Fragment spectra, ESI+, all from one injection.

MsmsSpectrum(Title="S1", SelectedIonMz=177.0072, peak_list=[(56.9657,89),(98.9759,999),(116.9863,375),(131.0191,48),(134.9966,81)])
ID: Probably not a sample metabolite as such: calcium adduct ion, CaC4H9O5+. Estimated probability 0.91. Energy setting: 27.5.

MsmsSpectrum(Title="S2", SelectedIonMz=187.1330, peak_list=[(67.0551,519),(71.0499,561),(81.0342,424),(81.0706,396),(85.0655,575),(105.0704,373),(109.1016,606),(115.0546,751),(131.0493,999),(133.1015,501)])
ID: Neutral losses: 3 H2O to 133.1015. By mass alone: 109.1016 C8H13+, 85.0655 C5H9O+, 81.0706 C6H9+. Energy setting: 27.5.

MsmsSpectrum(Title="S3", SelectedIonMz=190.0500, peak_list=[(116.0497,43,"C8H6N+ (loss of C2H2O3)"),(144.0444,44,"C9H6NO+ (loss of CH2O2)"),(162.0551,999,"C9H8NO2+ (loss of CO)"),(190.0500,335,"precursor")])
ID: Likely Kynurenic acid, O=C(O)c1cc(=O)c2ccccc2[nH]1 (C10H7NO3, [M+H]+). Likely class: Quinolines and derivatives. Estimated probability 0.79. Energy setting: 27.5.
Chance of each structure for C10H7NO3 [M+H]+: Kynurenic acid, O=C(O)c1cc(=O)c2ccccc2[nH]1: 0.79; 8-hydroxy-2-quinolinecarboxylic acid, O=C(O)c1ccc2cccc(O)c2n1: 0.05; other: 0.16

MsmsSpectrum(Title="S4", SelectedIonMz=193.1588, peak_list=[(67.0551,350,"C5H7+"),(95.0861,313,"C7H11+ (loss of C6H10O)"),(99.0809,999,"C6H11O+ (loss of C7H10)"),(105.0704,682,"C8H9+ (loss of C5H12O)"),(107.0859,330,"C8H11+ (loss of C5H10O)"),(109.1016,741,"C8H13+ (loss of C5H8O)"),(133.0649,436),(135.1169,393,"C10H15+ (loss of C3H6O)"),(161.0600,438),(193.1589,758,"precursor")])
ID: C13H21O+; most likely C13H20O as [M+H]+. No structure assigned. Estimated probability 0.75. Energy setting: 27.5.
Chance of each structure for C13H20O [M+H]+: Ionone, CC(=O)C=CC1C(C)=CCCC1(C)C: 0.13; pseudoionone, CC(=O)C=CC=C(C)CCC=C(C)C: 0.13; Edulan II, CC1CC=C2C(C)(C)CC=CC2(C)O1: 0.03; other: 0.71

MsmsSpectrum(Title="S5", SelectedIonMz=197.0809, peak_list=[(73.0292,212,"C3H5O2+"),(91.0549,31),(125.0600,148,"C7H9O2+ (loss of C3H4O2)"),(149.0600,33),(151.0391,999,"C8H7O3+ (loss of C2H6O)"),(151.0743,34),(179.0702,175,"C10H11O3+ (loss of H2O)"),(197.0809,53,"precursor")])
ID: Tentatively beta-Hydroxypropiovanillone, COc1cc(C(=O)CCO)ccc1O (C10H12O4, [M+H]+). Likely class: Organooxygen compounds. Estimated probability 0.62. Energy setting: 27.5.
Chance of each structure for C10H12O4 [M+H]+: beta-Hydroxypropiovanillone, COc1cc(C(=O)CCO)ccc1O: 0.62; other: 0.38

MsmsSpectrum(Title="S6", SelectedIonMz=190.1261, peak_list=[(57.0708,244,"C4H9+"),(59.9912,40,"CH2NS+"),(78.0016,391,"CH4NOS+"),(86.0971,98,"C5H12N+"),(105.0704,29),(133.1014,29),(134.0635,452,"C5H12NOS+ (loss of C4H8)"),(147.0443,44),(148.0794,25,"C6H14NOS+ (loss of C3H6)"),(190.1261,999,"precursor")])
ID: C9H20NOS+; most likely C9H19NOS as [M+H]+. No structure assigned. Estimated probability 0.84. Energy setting: 27.5.

MsmsSpectrum(Title="S7", SelectedIonMz=200.1646, peak_list=[(70.0660,999,"C4H8N+"),(72.0816,35),(86.0971,50,"C5H12N+")])
ID: C11H22NO2+; most likely C11H21NO2 as [M+H]+. No structure assigned. Estimated probability 0.71. Energy setting: 27.5.

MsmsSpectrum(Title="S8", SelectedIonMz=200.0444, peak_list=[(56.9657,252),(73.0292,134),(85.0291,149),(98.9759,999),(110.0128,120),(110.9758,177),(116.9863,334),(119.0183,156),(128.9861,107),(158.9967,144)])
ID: Probably not a sample metabolite as such: calcium adduct ion, CaC4H13N2O3Na+. Estimated probability 0.69. Energy setting: 27.5.

MsmsSpectrum(Title="S9", SelectedIonMz=195.1381, peak_list=[(67.0551,653,"C5H7+"),(79.0550,509,"C6H7+"),(81.0706,938,"C6H9+"),(91.0548,430,"C7H7+"),(93.0704,611,"C7H9+"),(95.0861,345,"C7H11+"),(117.0338,490),(135.1169,352,"C10H15+ (loss of C2H4O2)"),(145.0286,778),(177.0549,999)])
ID: Composition C12H19O2+; not identified further. Estimated probability 1.00. Energy setting: 27.5.

MsmsSpectrum(Title="S10", SelectedIonMz=181.1224, peak_list=[(93.0705,212,"C7H9+ (loss of C4H8O2)"),(95.0861,159,"C7H11+ (loss of C4H6O2)"),(98.9759,214),(107.0860,338,"C8H11+ (loss of C3H6O2)"),(116.9862,100),(121.1014,194,"C9H13+ (loss of C2H4O2)"),(135.1170,454,"C10H15+ (loss of CH2O2)"),(145.1013,117,"C11H13+ (loss of 2 H2O)"),(163.1118,343,"C11H15O+ (loss of H2O)"),(181.1224,999,"precursor")])
ID: Likely Dihydroactinidiolide, CC1(C)CCCC2(C)OC(=O)C=C12 (C11H16O2, [M+H]+). Likely class: Benzofurans. Estimated probability 0.81. Energy setting: 27.5.
Chance of each structure for C11H16O2 [M+H]+: Dihydroactinidiolide, CC1(C)CCCC2(C)OC(=O)C=C12: 0.81; other: 0.19

MsmsSpectrum(Title="S11", SelectedIonMz=203.1393, peak_list=[(86.0971,999,"C5H12N+"),(98.9758,39),(119.0191,34),(130.0653,183),(157.0762,293),(161.0298,36)])
ID: Best ion formula, uncertain: C9H19N2O3+. The call may need more than this one scan. Estimated probability 0.82. Energy setting: 27.5.
Chance of each structure for C9H18N2O3 [M+H]+: Ala-Ile, CCC(C)C(NC(=O)C(C)N)C(=O)O: 0.17; Ala-Leu, CC(C)CC(NC(=O)C(C)N)C(=O)O: 0.03; other: 0.80

MsmsSpectrum(Title="S12", SelectedIonMz=182.1541, peak_list=[(58.0296,359,"C2H4NO+"),(67.0551,219,"C5H7+"),(69.0707,702,"C5H9+"),(81.0705,211,"C6H9+"),(107.0860,243,"C8H11+ (loss of C3H9NO)"),(109.1016,519,"C8H13+ (loss of C3H7NO)"),(133.1014,273,"C10H13+ (loss of CH7NO)"),(135.1171,215,"C10H15+ (loss of CH5NO)"),(138.1280,211,"C9H16N+ (loss of C2H4O)"),(182.1541,999,"precursor")])
ID: C11H20NO+; most likely C11H19NO as [M+H]+. No structure assigned. Estimated probability 0.84. Energy setting: 27.5.

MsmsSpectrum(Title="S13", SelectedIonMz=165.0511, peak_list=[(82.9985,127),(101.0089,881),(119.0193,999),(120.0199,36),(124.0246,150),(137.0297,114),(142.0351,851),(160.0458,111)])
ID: Probably not a sample metabolite as such: magnesium adduct ion, MgC6H9N2O2+. Estimated probability 0.65. Energy setting: 27.5.

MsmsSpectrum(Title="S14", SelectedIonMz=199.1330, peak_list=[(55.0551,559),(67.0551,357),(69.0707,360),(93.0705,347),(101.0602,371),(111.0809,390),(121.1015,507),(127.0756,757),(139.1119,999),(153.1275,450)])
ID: Neutral losses: CH2O2 to 153.1275, C2H4O2 to 139.1119. By mass alone: 153.1275 C10H17O+, 139.1119 C9H15O+, 127.0756 C7H11O2+, 121.1015 C9H13+, 111.0809 C7H11O+, 101.0602 C5H9O2+, 93.0705 C7H9+. Energy setting: 27.5.

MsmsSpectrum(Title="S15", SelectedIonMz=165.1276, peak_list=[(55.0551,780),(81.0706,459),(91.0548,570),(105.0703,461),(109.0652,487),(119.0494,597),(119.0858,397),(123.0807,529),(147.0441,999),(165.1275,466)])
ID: Neutral losses: C3H6 to 123.0807, C2H6O to 119.0858, C4H8 to 109.0652. By mass alone: 123.0807 C8H11O+, 119.0858 C9H11+, 109.0652 C7H9O+, 105.0703 C8H9+, 91.0548 C7H7+, 81.0706 C6H9+. Energy setting: 27.5.

MsmsSpectrum(Title="S16", SelectedIonMz=171.0765, peak_list=[(55.0188,96,"C3H3O+"),(56.9657,106),(72.0816,106,"C4H10N+ (loss of C3HNO3)"),(96.0688,692),(119.0192,86),(125.0712,627,"C6H9N2O+ (loss of CH2O2)"),(128.9861,84),(139.0027,236),(157.0135,102),(171.0766,999,"precursor")])
ID: Best ion formula, uncertain: C7H11N2O3+. The call may need more than this one scan. Estimated probability 0.84. Energy setting: 27.5.
Chance of each structure for C7H10N2O3 [M+H]+: 1-methyl-5-imidazolelactic acid, Cn1cncc1CC(O)C(=O)O: 0.40; 2-hydroxy-3-(1-methylimidazol-4-yl)propanoic acid, Cn1cnc(CC(O)C(=O)O)c1: 0.05; other: 0.55

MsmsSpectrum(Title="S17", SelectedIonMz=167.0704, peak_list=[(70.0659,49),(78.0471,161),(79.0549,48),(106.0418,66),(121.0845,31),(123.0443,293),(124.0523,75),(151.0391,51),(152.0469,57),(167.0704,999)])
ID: By mass alone: 151.0391 C8H7O3+, 123.0443 C7H7O2+, 79.0549 C6H7+. Energy setting: 27.5.

MsmsSpectrum(Title="S18", SelectedIonMz=207.1381, peak_list=[(91.0548,338,"C7H7+"),(105.0703,324,"C8H9+"),(119.0858,509,"C9H11+ (loss of C4H8O2)"),(121.1015,302,"C9H13+ (loss of C4H6O2)"),(123.0806,276,"C8H11O+ (loss of C5H8O)"),(147.1169,297,"C11H15+ (loss of C2H4O2)"),(149.0961,429,"C10H13O+ (loss of C3H6O)"),(165.1276,294,"C11H17O+ (loss of C2H2O)"),(189.1274,391,"C13H17O+ (loss of H2O)"),(207.1379,999,"precursor")])
ID: C13H19O2+; most likely C13H18O2 as [M+H]+. No structure assigned. Estimated probability 0.76. Energy setting: 27.5.
Chance of each structure for C13H18O2 [M+H]+: 4-Oxo-b-ionone, CC(=O)C=CC1=C(C)C(=O)CCC1(C)C: 0.07; CC1=CCC2(O1)C(C)=CC(=O)CC2(C)C: 0.06; 3,5,5-trimethyl-4-[(E)-3-oxobut-1-enyl]cyclohex-3-en-1-one, CC(=O)C=CC1=C(C)CC(=O)CC1(C)C: 0.05; other: 0.82

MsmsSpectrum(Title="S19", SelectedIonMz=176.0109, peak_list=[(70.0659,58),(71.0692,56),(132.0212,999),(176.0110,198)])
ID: Neutral losses: CO2 to 132.0212. Tentative formulas, best first: C6H7ClNO3+ (score 0.33, explains 53%). Energy setting: 27.5.

MsmsSpectrum(Title="S20", SelectedIonMz=178.0500, peak_list=[(91.0549,18,"C7H7+ (loss of C2HNO3)"),(93.0703,17),(94.0735,22),(104.0500,67,"C7H6N+ (loss of C2H2O3)"),(108.0892,29),(121.1015,24),(122.0601,22,"C7H8NO+ (loss of C2O2)"),(122.1047,53),(132.0446,225,"C8H6NO+ (loss of CH2O2)"),(178.0499,999,"precursor")])
ID: Best ion formula, uncertain: C9H8NO3+. The call may need more than this one scan. Estimated probability 0.84. Energy setting: 27.5.

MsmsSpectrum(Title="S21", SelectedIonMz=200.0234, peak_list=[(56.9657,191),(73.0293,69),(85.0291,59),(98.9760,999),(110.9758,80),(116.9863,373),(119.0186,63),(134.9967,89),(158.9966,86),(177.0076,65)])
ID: Probably not a sample metabolite as such: calcium adduct ion, CaC6H10NO4+. Estimated probability 0.69. Energy setting: 27.5.

MsmsSpectrum(Title="S22", SelectedIonMz=191.1067, peak_list=[(93.0704,131,"C7H9+ (loss of C5H6O2)"),(107.0859,172,"C8H11+ (loss of C4H4O2)"),(121.0650,109,"C8H9O+ (loss of C4H6O)"),(121.1016,135,"C9H13+ (loss of C3H2O2)"),(135.0806,567,"C9H11O+ (loss of C3H4O)"),(145.1015,131,"C11H13+ (loss of CH2O2)"),(163.1118,168,"C11H15O+ (loss of CO)"),(173.0963,194,"C12H13O+ (loss of H2O)"),(176.0833,168,"C11H12O2+•"),(191.1068,999,"precursor")])
ID: Best ion formula, uncertain: C12H15O2+. The call may need more than this one scan. Estimated probability 0.84. Energy setting: 27.5.

MsmsSpectrum(Title="S23", SelectedIonMz=175.1193, peak_list=[(56.9657,97),(60.0565,349),(70.0660,999,"C4H8N+"),(72.0815,57,"C4H10N+"),(98.9759,103),(112.0874,41,"C5H10N3+ (loss of CH5NO2)"),(116.0710,284,"C5H10NO2+ (piece *CCCC(N)C(=O)O)"),(130.0977,117,"C5H12N3O+ (loss of CH3NO)"),(158.0926,69,"C6H12N3O2+ (loss of NH3)"),(175.1191,185,"precursor")])
ID: Likely Arginine, NC(N)=NCCCC(N)C(=O)O (C6H14N4O2, [M+H]+). Estimated probability 0.85. Energy setting: 27.5.
Chance of each structure for C6H14N4O2 [M+H]+: Arginine, NC(N)=NCCCC(N)C(=O)O: 0.85; other: 0.15

MsmsSpectrum(Title="S24", SelectedIonMz=177.1274, peak_list=[(79.0549,75,"C6H7+ (loss of C6H10O)"),(81.0341,62,"C5H5O+ (loss of C7H12)"),(81.0705,68,"C6H9+ (loss of C6H8O)"),(89.0392,63,"C7H5+ (loss of C5H12O)"),(91.0547,78,"C7H7+ (loss of C5H10O)"),(93.0704,103,"C7H9+ (loss of C5H8O)"),(98.9847,113),(117.0338,92),(145.0284,102),(177.1274,999,"precursor")])
ID: Composition C12H17O+; not identified further. Estimated probability 1.00. Energy setting: 27.5.

MsmsSpectrum(Title="S25", SelectedIonMz=165.0910, peak_list=[(67.0551,200,"C5H7+ (loss of C5H6O2)"),(81.0706,80,"C6H9+ (loss of C4H4O2)"),(83.0247,109),(91.0548,74,"C7H7+ (loss of C3H6O2)"),(109.1016,203,"C8H13+ (loss of C2O2)"),(119.0860,157,"C9H11+ (loss of CH2O2)"),(122.0726,168,"C8H10O+•"),(124.0872,98),(137.0962,450,"C9H13O+ (loss of CO)"),(165.0912,999,"precursor")])
ID: Tentatively Duroquinone, CC1=C(C)C(=O)C(C)=C(C)C1=O (C10H12O2, [M+H]+). Estimated probability 0.57. Energy setting: 27.5.
Chance of each structure for C10H12O2 [M+H]+: Duroquinone, CC1=C(C)C(=O)C(C)=C(C)C1=O: 0.57; other: 0.43

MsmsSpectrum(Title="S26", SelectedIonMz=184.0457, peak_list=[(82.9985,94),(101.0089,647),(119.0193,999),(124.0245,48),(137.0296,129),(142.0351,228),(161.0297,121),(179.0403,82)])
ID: Probably not a sample metabolite as such: magnesium adduct ion, MgC6H10NO4+. Estimated probability 0.63. Energy setting: 27.5.

MsmsSpectrum(Title="S27", SelectedIonMz=182.0815, peak_list=[(56.9657,319),(91.0548,346,"C7H7+ (loss of C2H5NO3)"),(95.0498,133,"C6H7O+ (loss of C3H5NO2)"),(98.9759,295),(119.0495,398,"C8H7O+ (loss of CH5NO2)"),(123.0444,553,"C7H7O2+ (loss of C2H5NO)"),(136.0758,999,"C8H10NO+ (loss of CH2O2)"),(147.0438,170,"C9H7O2+ (loss of H2O + NH3)"),(158.9967,160),(165.0548,251,"C9H9O3+ (loss of NH3)")])
ID: C9H12NO3+; most likely C9H11NO3 as [M+H]+. No structure assigned. Estimated probability 0.85. Energy setting: 27.5.
Chance of each structure for C9H11NO3 [M+H]+: Tyrosine, NC(Cc1ccc(O)cc1)C(=O)O: 0.35; 3-Hydroxyphenylalanine, NC(Cc1cccc(O)c1)C(=O)O: 0.05; o-Tyrosine, NC(Cc1ccccc1O)C(=O)O: 0.05; other: 0.55

MsmsSpectrum(Title="S28", SelectedIonMz=168.1385, peak_list=[(67.0551,46,"C5H7+"),(70.0659,999,"C4H8N+ (loss of C6H10O)"),(81.0706,122,"C6H9+ (loss of C4H9NO)"),(91.0548,102,"C7H7+ (loss of C3H11NO)"),(168.1383,153,"precursor")])
ID: C10H18NO+; most likely C10H17NO as [M+H]+. No structure assigned. Estimated probability 0.80. Energy setting: 27.5.

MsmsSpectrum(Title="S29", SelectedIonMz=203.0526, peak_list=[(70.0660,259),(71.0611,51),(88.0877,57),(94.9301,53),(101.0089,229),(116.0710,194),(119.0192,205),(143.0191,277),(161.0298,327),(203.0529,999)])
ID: No confident match or formula. Energy setting: 27.5.

MsmsSpectrum(Title="S30", SelectedIonMz=169.0497, peak_list=[(68.9978,38),(69.0707,75,"C5H9+ (loss of C3O4)"),(70.0659,38),(81.0706,43,"C6H9+ (loss of C2O4)"),(95.0497,59,"C6H7O+ (loss of C2H2O3)"),(111.0080,263,"C5H3O3+ (loss of C3H6O)"),(125.0599,51,"C7H9O2+ (loss of CO2)"),(126.0314,303,"C6H6O3+•"),(141.0547,999,"C7H9O3+ (loss of CO)"),(169.0497,429,"precursor")])
ID: Tentatively 2,6-Dimethoxyquinone, COC1=CC(=O)C=C(OC)C1=O (C8H8O4, [M+H]+). Likely class: Organooxygen compounds. Estimated probability 0.66. Energy setting: 27.5.
Chance of each structure for C8H8O4 [M+H]+: 2,6-Dimethoxyquinone, COC1=CC(=O)C=C(OC)C1=O: 0.66; 2,5-Dimethoxy-1,4-benzoquinone, COC1=CC(=O)C(OC)=CC1=O: 0.08; 4,5-dimethoxycyclohexa-3,5-diene-1,2-dione, COC1=CC(=O)C(=O)C=C1OC: 0.07; 3,5-dimethoxycyclohexa-3,5-diene-1,2-dione, COC1=CC(=O)C(=O)C(OC)=C1: 0.03; other: 0.16

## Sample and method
Source given for the study: Bletilla striata
Acquired on: Q Exactive
Project: Reference metabolome of Bletilla striata, several tissues, redundant spectra removed
